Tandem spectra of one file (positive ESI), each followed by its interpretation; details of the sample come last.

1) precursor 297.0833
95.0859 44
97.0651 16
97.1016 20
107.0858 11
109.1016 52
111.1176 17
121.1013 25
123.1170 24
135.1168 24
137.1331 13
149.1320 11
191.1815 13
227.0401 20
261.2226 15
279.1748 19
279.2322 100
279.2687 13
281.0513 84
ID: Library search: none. No confident formula. Fragments with one fitting formula: 107.0858 C8H11+, 97.0651 C6H9O+, 95.0859 C7H11+. Elutes at 1568 s.

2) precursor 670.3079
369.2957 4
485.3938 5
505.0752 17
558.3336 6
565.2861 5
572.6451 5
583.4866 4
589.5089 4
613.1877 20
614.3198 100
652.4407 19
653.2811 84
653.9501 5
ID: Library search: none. Ranked ion formulas (unconfirmed): C32H48NO14+, score 0.43. Precursor loses NH3 to 653.2811. Elutes at 1591 s.

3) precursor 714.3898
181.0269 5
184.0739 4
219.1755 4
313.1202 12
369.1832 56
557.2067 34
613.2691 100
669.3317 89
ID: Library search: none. Ranked ion formulas (unconfirmed): C45H52N3O5+, score 0.08. Precursor loses C2H7N to 669.3317. Elutes at 1611 s.

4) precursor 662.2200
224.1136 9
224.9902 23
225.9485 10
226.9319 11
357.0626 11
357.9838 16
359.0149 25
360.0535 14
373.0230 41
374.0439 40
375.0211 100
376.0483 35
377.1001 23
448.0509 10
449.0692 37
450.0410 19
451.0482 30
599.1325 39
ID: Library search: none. Ranked ion formulas (unconfirmed): C30H36N3O14+, score 0.20. Elutes at 1735 s.

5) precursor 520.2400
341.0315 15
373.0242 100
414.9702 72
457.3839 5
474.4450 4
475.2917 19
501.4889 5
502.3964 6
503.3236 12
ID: Likely siloxane background ion. A better scan would help confirm this. Estimated probability 0.78. Elutes at 1764 s.

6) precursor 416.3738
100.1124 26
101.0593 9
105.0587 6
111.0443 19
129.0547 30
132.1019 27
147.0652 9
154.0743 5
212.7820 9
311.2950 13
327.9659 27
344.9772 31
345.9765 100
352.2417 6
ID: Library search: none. No confident formula. Fragments with one fitting formula: 132.1019 C6H14NO2+, 129.0547 C6H9O3+, 111.0443 C6H7O2+, 100.1124 C6H14N+. Elutes at 1847 s.

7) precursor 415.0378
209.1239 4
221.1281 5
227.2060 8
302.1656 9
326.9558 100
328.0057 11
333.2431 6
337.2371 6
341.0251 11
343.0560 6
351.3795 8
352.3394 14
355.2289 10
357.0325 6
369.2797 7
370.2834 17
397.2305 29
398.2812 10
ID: Likely inorganic or metal-containing ion. A better scan would help confirm this. Estimated probability 0.78. Elutes at 1954 s.

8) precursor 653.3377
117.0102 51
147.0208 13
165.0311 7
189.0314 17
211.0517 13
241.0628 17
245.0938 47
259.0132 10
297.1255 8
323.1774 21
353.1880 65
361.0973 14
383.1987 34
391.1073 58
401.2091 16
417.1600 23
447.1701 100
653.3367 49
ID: Best ion formula, uncertain: C34H55O8P2+. Estimated probability 0.57. Elutes at 1995 s.
Assigned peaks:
653.3367 C34H55O8P2+ precursor
447.1701 C20H33O7P2+
417.1600 C19H31O6P2+
391.1073 C16H25O7P2+
383.1987 C20H32O5P+
361.0973 C15H23O6P2+
353.1880 C19H30O4P+
323.1774 C18H28O3P+
297.1255 C15H22O4P+
259.0132 C6H13O7P2+
245.0938 C11H18O4P+
241.0628 C11H14O4P+
211.0517 C10H12O3P+
189.0314 C7H10O4P+
165.0311 C5H10O4P+
147.0208 C5H8O3P+

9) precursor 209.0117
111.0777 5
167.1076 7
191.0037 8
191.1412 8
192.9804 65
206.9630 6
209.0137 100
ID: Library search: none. Ranked ion formulas (unconfirmed): C6H9O6S+, score 0.41. Elutes at 2108 s.

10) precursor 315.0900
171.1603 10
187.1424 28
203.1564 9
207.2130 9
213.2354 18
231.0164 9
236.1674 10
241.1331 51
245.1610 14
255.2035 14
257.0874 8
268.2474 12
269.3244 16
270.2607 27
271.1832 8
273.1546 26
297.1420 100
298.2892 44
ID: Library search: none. No confident formula. Elutes at 2129 s.

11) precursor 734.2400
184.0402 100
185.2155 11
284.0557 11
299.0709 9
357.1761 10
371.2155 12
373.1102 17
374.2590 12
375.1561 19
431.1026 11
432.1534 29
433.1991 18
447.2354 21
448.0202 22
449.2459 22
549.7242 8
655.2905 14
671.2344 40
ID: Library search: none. Ranked ion formulas (unconfirmed): C33H40N3O16+, score 0.13. Elutes at 2146 s.

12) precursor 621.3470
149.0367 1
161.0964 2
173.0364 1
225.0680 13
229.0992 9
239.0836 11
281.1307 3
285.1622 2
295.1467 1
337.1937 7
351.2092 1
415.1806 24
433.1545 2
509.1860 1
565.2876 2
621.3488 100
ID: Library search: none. Ranked ion formulas (unconfirmed): C34H55O6P2+, score 0.55. Top candidate: [M+H]+ of C34H54O6P2. Assuming C34H55O6P2+: main product ions: 565.2876 C30H47O6P2+, 415.1806 C20H33O5P2+, 351.2092 C20H32O3P+, 337.1937 C19H30O3P+, 295.1467 C16H24O3P+, 285.1622 C15H26O3P+, 281.1307 C15H22O3P+, 239.0836 C12H16O3P+, 229.0992 C11H18O3P+, 225.0680 C11H14O3P+, 173.0364 C7H10O3P+, 161.0964 C11H13O+, 149.0367 C5H10O3P+. Elutes at 2423 s.

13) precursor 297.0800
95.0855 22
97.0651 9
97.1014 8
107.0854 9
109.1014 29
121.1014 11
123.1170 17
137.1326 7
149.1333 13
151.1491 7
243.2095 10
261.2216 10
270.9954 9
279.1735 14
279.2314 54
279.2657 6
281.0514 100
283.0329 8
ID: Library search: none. No confident formula. Fragments with one fitting formula: 123.1170 C9H15+, 121.1014 C9H13+, 109.1014 C8H13+, 107.0854 C8H11+, 97.1014 C7H13+, 97.0651 C6H9O+, 95.0855 C7H11+. Elutes at 2426 s.

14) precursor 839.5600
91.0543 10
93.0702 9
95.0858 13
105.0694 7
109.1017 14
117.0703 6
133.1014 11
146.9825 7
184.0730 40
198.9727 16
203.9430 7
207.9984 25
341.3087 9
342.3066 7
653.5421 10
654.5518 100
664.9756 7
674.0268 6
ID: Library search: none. No confident formula. Fragments with one fitting formula: 133.1014 C10H13+, 117.0703 C9H9+, 109.1017 C8H13+, 105.0694 C8H9+, 95.0858 C7H11+, 93.0702 C7H9+, 91.0543 C7H7+. Elutes at 2561 s.

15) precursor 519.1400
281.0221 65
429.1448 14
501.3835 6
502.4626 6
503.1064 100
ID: Likely siloxane background ion. A better scan would help confirm this. Estimated probability 0.93. Elutes at 2594 s.

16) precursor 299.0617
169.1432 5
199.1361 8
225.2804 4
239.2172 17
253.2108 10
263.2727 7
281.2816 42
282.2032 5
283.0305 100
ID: Best ion formula, uncertain: C13H16ClN2O2S+. Estimated probability 0.66. Elutes at 2600 s.
Assigned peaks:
283.0305 C12H12ClN2O2S+ (loss of CH4)

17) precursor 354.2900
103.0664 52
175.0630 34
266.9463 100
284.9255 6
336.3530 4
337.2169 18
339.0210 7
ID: Likely siloxane background ion. A better scan would help confirm this. Estimated probability 0.93. Elutes at 2610 s.

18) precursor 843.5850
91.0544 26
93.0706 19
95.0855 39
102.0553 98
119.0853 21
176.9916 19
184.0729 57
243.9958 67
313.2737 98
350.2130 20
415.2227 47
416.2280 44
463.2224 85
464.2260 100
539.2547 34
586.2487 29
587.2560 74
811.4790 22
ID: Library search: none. No confident formula. Fragments with one fitting formula: 119.0853 C9H11+, 102.0553 C4H8NO2+, 95.0855 C7H11+, 93.0706 C7H9+, 91.0544 C7H7+. Elutes at 2638 s.

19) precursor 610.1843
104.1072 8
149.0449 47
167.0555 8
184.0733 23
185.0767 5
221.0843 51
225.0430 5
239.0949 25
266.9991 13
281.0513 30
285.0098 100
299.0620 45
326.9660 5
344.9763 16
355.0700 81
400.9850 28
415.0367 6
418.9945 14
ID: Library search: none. No confident formula. Fragments with one fitting formula: 149.0449 C5H9O5+, 104.1072 C5H14NO+. Elutes at 2662 s.

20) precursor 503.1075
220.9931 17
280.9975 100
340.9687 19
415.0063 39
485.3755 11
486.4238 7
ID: Likely siloxane background ion. A better scan would help confirm this. Estimated probability 0.93. Elutes at 2664 s.

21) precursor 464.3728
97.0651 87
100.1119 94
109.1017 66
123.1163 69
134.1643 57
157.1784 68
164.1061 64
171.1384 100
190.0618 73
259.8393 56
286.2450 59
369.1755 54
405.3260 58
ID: Best ion formula, uncertain: C28H50NO4+. Estimated probability 0.55. Elutes at 2670 s.
Assigned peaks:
405.3260 C25H43NO3+•
190.0618 C11H10O3+•
171.1384 C10H19O2+
123.1163 C9H15+
109.1017 C8H13+
100.1119 C6H14N+
97.0651 C6H9O+

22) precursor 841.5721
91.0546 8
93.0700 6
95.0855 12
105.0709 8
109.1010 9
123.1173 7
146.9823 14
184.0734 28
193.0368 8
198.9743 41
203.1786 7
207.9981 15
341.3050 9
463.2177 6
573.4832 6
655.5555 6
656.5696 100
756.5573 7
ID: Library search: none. No confident formula. Fragments with one fitting formula: 123.1173 C9H15+, 109.1010 C8H13+, 95.0855 C7H11+, 93.0700 C7H9+, 91.0546 C7H7+. Elutes at 2707 s.

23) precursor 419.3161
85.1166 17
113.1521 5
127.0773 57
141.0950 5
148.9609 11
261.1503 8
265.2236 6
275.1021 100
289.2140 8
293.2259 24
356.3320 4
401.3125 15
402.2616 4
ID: The ion is C26H43O4+. A better scan would help confirm this. Much of the strong signal is not assigned to this ion. Elutes at 2790 s.

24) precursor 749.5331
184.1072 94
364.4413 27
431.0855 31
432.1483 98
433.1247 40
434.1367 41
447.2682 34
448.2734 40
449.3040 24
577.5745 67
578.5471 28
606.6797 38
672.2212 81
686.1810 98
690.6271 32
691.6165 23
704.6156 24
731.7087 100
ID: Best ion formula, uncertain: C40H78O10P+. A better scan would help confirm this. Much of the strong signal is not assigned to this ion. Elutes at 2845 s.

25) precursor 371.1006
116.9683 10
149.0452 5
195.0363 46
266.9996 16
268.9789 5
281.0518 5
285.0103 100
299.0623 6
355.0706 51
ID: Likely siloxane background ion. Estimated probability 0.95. Elutes at 2970 s.

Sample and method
Organism or sample type: Mus musculus
Acquired on: LTQ Orbitrap Velos
Run details: time: 2 days; treatment: mock infection (PBS); material: lung; method: lipidomics LC-MS/MS positive mode, LTQ Orbitrap Velos
Dataset: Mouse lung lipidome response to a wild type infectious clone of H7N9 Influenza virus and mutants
Tags: omics, lipidomics, H7N9
